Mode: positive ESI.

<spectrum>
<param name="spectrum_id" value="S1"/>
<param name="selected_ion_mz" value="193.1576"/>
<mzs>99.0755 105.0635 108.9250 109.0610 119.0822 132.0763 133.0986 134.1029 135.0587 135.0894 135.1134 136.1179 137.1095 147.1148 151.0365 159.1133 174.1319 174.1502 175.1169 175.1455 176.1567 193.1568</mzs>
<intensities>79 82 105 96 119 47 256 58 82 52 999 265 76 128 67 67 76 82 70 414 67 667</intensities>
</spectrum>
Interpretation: Ion formula C13H21O+; adduct and structure open. A better scan would help confirm this. Some main peaks are unassigned, so the spectrum may be mixed. Retention time: 198 s.

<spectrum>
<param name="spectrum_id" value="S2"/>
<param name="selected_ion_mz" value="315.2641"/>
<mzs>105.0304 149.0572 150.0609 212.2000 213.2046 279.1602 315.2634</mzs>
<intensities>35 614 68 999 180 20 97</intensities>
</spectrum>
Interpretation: [M+H]+ of C17H34N2O3; best candidate, uncertain: carboxymethyl-[3-(decanoylamino)propyl]-dimethylazanium, CCCCCCCCCC(=O)NCCC[N+](C)(C)CC(=O)O. A better scan would help confirm this. Estimated probability 0.68. Retention time: 199 s.
Assigned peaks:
212.2000 C13H26NO+ (C4H9NO2 lost)
315.2634 precursor
Structure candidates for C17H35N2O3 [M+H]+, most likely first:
carboxymethyl-[3-(decanoylamino)propyl]-dimethylazanium, CCCCCCCCCC(=O)NCCC[N+](C)(C)CC(=O)O: 0.68
other: 0.32

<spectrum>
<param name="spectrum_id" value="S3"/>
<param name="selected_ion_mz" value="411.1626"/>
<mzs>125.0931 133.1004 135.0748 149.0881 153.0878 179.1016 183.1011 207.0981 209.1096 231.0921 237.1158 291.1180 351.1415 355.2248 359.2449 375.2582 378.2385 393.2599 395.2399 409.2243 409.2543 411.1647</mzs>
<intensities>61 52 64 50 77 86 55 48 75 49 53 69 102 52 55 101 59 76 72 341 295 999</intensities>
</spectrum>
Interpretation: Ion formula probably C18H28NaO9+. A better scan would help confirm this. Retention time: 198 s.

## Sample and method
Species: Homo sapiens
Mass spectrometer: maXis
Study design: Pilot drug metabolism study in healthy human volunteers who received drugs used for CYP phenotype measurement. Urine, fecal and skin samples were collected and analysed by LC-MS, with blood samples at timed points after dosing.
Clinical group: healthy
Material: skin
Study: DrugMetabolism
